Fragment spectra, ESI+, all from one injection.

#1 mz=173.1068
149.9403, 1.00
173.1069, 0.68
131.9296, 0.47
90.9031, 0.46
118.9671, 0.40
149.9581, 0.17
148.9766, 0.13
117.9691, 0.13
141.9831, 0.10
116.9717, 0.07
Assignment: Likely inorganic or metal-containing ion. Retention 360 s.

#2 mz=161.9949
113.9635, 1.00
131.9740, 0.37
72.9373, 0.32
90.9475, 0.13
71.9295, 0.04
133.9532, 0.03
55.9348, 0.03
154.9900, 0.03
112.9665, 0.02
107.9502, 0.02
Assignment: Likely inorganic or metal-containing ion. Retention 362 s.

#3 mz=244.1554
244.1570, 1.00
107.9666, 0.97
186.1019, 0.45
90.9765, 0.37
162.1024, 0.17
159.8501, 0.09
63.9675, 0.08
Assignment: Tentative composition C13H18N5+. A better scan would help confirm this. Retention 349 s.

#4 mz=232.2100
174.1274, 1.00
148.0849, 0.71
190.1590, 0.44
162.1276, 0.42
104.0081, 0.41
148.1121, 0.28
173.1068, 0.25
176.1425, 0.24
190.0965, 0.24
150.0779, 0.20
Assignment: No formula scored well. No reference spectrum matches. Retention 346 s.

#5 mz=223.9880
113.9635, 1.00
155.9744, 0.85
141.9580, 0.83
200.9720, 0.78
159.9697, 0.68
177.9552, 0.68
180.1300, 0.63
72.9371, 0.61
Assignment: Likely inorganic or metal-containing ion. Retention 641 s.

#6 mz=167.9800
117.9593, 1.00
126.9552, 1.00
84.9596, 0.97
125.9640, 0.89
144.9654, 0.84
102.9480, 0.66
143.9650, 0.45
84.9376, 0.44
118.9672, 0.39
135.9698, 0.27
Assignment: Likely inorganic or metal-containing ion. Retention 364 s.

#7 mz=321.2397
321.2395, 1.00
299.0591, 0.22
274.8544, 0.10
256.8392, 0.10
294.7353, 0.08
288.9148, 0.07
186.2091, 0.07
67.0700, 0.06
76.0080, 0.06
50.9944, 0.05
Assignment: Likely siloxane background ion. A better scan would help confirm this. Retention 640 s.

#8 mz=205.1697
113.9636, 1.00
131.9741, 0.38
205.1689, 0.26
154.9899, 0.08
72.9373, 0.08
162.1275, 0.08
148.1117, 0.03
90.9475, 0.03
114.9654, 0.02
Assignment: The ion is C13H21N2+. A better scan would help confirm this. Much of the strong signal is not assigned to this ion. Retention 161 s.

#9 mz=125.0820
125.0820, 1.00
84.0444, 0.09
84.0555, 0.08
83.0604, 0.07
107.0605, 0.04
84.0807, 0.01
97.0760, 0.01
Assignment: Tentative composition C5H9N4+. Retention 341 s.
Fragment ions: 125.0820 precursor | 84.0555 C3H6N3+ (loss of C2H3N) | 83.0604 C4H7N2+ (loss of CH2N2)

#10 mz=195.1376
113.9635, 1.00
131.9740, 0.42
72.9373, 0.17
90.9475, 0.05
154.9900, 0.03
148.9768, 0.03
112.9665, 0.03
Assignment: C12H19O2+; most likely C12H18O2 as [M+H]+. No structure assigned. Much of the strong signal is not assigned to this ion. Retention 621 s.

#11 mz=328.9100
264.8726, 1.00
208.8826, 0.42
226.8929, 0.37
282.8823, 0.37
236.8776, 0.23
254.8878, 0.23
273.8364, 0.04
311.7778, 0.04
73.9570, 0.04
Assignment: Likely inorganic or metal-containing ion. Retention 625 s.

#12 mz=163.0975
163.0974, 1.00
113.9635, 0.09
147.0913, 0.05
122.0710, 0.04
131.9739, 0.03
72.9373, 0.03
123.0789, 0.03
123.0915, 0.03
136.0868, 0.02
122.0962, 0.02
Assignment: Tentative composition C8H11N4+. Retention 351 s.

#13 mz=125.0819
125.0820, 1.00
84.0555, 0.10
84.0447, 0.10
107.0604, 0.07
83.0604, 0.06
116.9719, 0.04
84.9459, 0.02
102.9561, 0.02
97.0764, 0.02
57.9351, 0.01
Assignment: Tentative composition C5H9N4+. Retention 310 s.

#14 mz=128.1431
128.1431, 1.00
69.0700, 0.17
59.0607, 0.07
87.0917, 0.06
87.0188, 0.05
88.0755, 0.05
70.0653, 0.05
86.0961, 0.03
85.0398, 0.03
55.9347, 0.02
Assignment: C8H18N+; most likely C8H17N as [M+H]+. No structure assigned. Retention 347 s.

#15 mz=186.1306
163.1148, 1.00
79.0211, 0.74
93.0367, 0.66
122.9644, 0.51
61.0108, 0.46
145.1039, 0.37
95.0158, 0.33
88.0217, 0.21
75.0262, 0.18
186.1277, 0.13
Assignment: No formula scored well. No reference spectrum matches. Retention 613 s.

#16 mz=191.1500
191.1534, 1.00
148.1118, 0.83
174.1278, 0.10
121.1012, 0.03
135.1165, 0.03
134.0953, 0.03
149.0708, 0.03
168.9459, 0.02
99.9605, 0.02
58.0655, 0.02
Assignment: No formula scored well. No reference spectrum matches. Retention 151 s.

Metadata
MS platform: Q Exactive
This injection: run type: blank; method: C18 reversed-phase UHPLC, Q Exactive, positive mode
Study: SEED - Rat Cecum
Tags: SEED, CMI, rat, cecum
